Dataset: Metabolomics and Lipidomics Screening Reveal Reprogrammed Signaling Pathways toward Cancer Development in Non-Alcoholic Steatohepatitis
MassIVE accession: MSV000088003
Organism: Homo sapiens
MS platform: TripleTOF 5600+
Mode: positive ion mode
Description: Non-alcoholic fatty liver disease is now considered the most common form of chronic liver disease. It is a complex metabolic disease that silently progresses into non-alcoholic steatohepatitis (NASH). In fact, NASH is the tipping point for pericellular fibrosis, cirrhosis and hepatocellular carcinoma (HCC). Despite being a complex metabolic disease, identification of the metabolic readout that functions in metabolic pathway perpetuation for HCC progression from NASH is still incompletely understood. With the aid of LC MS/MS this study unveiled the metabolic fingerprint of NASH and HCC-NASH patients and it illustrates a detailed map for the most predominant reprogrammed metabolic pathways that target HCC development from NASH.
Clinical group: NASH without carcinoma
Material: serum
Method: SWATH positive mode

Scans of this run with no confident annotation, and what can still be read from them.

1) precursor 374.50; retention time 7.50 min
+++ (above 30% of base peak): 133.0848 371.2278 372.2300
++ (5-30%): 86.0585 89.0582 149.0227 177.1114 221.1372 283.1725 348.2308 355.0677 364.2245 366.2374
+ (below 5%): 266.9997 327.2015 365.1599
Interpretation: Reads as siloxane background ion. This scan alone may not settle the call.

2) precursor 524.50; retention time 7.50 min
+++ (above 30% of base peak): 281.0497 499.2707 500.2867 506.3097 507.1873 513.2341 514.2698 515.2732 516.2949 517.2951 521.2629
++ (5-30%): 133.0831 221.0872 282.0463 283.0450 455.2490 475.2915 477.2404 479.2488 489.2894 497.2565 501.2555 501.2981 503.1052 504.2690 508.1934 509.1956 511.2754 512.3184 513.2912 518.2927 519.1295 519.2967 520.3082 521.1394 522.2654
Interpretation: Reads as siloxane background ion. This scan alone may not settle the call.

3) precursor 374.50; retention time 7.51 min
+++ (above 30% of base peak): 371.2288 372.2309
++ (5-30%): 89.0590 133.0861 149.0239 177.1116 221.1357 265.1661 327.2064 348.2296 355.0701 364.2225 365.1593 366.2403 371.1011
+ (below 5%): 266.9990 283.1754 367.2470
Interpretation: Reads as siloxane background ion. This scan alone may not settle the call.

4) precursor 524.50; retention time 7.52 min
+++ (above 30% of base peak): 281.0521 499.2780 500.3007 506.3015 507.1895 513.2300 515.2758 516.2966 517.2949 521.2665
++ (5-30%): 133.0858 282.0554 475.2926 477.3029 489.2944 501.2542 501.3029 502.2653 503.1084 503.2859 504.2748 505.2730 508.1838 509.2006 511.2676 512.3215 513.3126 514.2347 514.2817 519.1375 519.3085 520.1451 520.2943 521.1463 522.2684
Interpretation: Reads as siloxane background ion. This scan alone may not settle the call.

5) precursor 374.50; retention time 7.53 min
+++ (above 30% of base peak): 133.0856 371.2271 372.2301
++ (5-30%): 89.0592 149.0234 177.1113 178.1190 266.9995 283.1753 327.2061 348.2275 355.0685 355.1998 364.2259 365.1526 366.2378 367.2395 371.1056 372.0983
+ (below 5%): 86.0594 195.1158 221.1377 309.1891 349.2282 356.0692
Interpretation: Reads as siloxane background ion. This scan alone may not settle the call.

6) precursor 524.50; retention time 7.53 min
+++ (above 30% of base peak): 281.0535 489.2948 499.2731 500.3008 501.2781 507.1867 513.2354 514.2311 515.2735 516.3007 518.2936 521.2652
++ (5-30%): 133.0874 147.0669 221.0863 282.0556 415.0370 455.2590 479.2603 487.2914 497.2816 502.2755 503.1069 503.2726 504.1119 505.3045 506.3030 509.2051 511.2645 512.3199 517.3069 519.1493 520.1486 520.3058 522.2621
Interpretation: Reads as siloxane background ion. This scan alone may not settle the call.

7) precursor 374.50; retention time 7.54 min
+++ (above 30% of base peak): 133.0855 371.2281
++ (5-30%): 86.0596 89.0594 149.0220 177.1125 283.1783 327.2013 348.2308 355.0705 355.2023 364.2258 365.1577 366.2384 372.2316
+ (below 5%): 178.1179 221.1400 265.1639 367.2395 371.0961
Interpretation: Reads as siloxane background ion. This scan alone may not settle the call.

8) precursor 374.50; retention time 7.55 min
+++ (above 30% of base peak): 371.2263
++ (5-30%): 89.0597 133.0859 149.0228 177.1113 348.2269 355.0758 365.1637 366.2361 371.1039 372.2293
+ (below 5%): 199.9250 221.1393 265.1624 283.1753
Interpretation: Reads as siloxane background ion. This scan alone may not settle the call.

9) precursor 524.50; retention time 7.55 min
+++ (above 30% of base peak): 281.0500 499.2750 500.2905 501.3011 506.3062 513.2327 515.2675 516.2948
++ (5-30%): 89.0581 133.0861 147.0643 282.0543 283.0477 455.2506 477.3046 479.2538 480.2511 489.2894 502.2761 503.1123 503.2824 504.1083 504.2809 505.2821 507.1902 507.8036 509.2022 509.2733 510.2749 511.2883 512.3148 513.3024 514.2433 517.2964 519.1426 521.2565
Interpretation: Reads as siloxane background ion. This scan alone may not settle the call.

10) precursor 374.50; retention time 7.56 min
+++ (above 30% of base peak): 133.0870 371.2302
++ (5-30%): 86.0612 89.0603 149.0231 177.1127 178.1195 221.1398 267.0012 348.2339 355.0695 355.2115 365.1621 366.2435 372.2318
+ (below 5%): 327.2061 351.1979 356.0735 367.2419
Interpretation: Reads as siloxane background ion. This scan alone may not settle the call.

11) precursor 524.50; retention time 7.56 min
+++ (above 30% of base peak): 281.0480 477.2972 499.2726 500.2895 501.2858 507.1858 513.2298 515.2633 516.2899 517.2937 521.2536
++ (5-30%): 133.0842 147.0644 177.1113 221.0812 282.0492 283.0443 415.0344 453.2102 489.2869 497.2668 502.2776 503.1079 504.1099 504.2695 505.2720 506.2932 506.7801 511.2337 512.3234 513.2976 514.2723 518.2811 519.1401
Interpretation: Reads as siloxane background ion. This scan alone may not settle the call.

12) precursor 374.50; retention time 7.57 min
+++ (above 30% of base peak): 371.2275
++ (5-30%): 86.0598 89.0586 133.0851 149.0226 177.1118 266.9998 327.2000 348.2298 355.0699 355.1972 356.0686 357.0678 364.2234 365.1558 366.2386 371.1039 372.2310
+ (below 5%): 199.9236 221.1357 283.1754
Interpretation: Reads as siloxane background ion. This scan alone may not settle the call.

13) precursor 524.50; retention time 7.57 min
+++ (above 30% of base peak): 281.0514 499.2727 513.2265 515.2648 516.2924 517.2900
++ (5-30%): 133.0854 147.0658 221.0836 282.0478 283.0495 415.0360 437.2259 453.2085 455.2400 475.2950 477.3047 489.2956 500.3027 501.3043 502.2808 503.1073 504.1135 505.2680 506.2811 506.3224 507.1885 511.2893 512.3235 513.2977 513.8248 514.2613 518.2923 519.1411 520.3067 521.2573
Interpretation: Reads as siloxane background ion. This scan alone may not settle the call.

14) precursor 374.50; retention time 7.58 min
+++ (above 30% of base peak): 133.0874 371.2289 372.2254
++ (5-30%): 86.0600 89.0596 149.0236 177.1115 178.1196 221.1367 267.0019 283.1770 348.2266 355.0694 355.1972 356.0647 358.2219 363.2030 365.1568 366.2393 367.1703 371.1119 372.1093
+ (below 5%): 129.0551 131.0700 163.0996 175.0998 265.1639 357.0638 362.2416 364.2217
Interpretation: Reads as siloxane background ion. This scan alone may not settle the call.

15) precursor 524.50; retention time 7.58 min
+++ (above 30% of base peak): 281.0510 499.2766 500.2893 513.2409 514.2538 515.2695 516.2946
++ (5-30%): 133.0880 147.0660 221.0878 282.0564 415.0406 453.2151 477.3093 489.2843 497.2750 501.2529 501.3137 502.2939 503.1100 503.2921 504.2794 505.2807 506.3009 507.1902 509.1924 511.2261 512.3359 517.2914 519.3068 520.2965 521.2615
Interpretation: Reads as siloxane background ion. This scan alone may not settle the call.

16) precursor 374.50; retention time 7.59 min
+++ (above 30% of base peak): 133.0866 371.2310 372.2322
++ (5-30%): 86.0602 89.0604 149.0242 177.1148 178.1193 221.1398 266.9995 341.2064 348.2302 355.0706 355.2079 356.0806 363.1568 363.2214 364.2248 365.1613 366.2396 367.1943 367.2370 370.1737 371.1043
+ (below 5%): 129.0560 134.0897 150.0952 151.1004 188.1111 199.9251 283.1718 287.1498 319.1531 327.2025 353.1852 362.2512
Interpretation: Reads as siloxane background ion. This scan alone may not settle the call.
